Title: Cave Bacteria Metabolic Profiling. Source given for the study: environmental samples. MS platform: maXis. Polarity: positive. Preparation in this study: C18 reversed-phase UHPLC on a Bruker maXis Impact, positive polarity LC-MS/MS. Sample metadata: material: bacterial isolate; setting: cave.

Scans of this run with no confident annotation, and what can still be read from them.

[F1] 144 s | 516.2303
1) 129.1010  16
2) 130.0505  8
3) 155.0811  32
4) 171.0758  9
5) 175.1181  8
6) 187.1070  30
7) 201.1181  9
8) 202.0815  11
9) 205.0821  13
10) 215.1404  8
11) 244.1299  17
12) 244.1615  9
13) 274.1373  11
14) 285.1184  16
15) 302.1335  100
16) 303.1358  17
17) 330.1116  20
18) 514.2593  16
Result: Unknown.

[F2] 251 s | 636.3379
1) 86.0963  18 (C5H12N+)
2) 102.0596  19
3) 116.0702  47 (C5H10NO2+)
4) 120.0795  33 (C8H10N+)
5) 136.0750  28 (C8H10NO+)
6) 197.1293  21 (C10H17N2O2+)
7) 215.1380  28 (C10H19N2O3+)
8) 226.1173  19
9) 227.1030  23 (C10H15N2O4+)
10) 229.1539  76 (C11H21N2O3+)
11) 233.1306  100
12) 244.1284  22 (C10H18N3O4+)
13) 245.1265  21
14) 261.1228  71 (C14H17N2O3+)
15) 261.1570  28
16) 262.1248  19
17) 279.1336  25 (C14H19N2O4+)
18) 376.1900  27
Result: Ion formula probably C34H46N5O7+.
Chance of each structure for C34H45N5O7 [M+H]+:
- CCC(C)C(NC(=O)C1CCCN1C(=O)C(Cc1ccccc1)NC(=O)C1CCCN1C(=O)C(N)Cc1ccc(O)cc1)C(=O)O (0.20)
- CCC(C)C(NC(=O)C1CCCN1C(=O)C(N)Cc1ccc(O)cc1)C(=O)N1CCCC1C(=O)NC(Cc1ccccc1)C(=O)O (0.15)
- not listed (0.65)

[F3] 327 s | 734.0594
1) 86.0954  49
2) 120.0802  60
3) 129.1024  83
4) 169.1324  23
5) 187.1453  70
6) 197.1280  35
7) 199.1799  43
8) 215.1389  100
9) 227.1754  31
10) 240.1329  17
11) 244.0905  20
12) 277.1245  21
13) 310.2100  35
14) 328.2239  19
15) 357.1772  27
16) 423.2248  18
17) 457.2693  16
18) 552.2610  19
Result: Low-mass fragments fit 86.0954 C5H12N+. Often a marker: 86.0954 (leucine or isoleucine immonium); isomers are possible.

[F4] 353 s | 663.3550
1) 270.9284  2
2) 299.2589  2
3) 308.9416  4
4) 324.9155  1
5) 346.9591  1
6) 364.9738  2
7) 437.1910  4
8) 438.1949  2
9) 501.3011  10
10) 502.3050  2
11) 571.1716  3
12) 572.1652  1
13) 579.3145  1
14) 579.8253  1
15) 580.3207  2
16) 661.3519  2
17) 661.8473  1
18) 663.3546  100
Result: Precursor loses C6H10O5 to 501.3011.

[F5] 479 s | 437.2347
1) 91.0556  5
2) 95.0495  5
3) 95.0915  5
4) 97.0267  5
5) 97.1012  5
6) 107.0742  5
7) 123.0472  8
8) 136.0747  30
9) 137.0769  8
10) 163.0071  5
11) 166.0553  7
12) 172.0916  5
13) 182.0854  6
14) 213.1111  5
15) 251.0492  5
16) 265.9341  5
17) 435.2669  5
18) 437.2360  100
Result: Low-mass fragments fit 97.1012 C7H13+.

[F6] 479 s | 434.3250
1) 91.0536  10 (C7H7+)
2) 119.0517  20
3) 123.0448  11 (C7H7O2+)
4) 126.9773  11
5) 136.0770  96 (C8H10NO+)
6) 137.0807  17
7) 140.0824  11
8) 150.0601  10
9) 165.0562  100 (C9H9O3+)
10) 172.0978  22 (C8H14NO3+)
11) 177.1745  10
12) 182.0822  22 (C9H12NO3+)
13) 186.1138  11 (C9H16NO3+)
14) 246.9527  10
15) 296.1206  10
16) 296.1788  10
17) 301.0978  11
18) 365.2252  13
Result: Tentatively 2-(heptadecanoylamino)-3-(4-hydroxyphenyl)propanoic acid, CCCCCCCCCCCCCCCCC(=O)NC(Cc1ccc(O)cc1)C(=O)O or a related isomer (C26H43NO4, [M+H]+).
Chance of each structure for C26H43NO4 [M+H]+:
- 2-(heptadecanoylamino)-3-(4-hydroxyphenyl)propanoic acid, CCCCCCCCCCCCCCCCC(=O)NC(Cc1ccc(O)cc1)C(=O)O (0.15)
- CCCCCCCCCCCCCCC(=O)NC(Cc1ccc(O)cc1)C(=O)OCC (0.03)
- not listed (0.82)
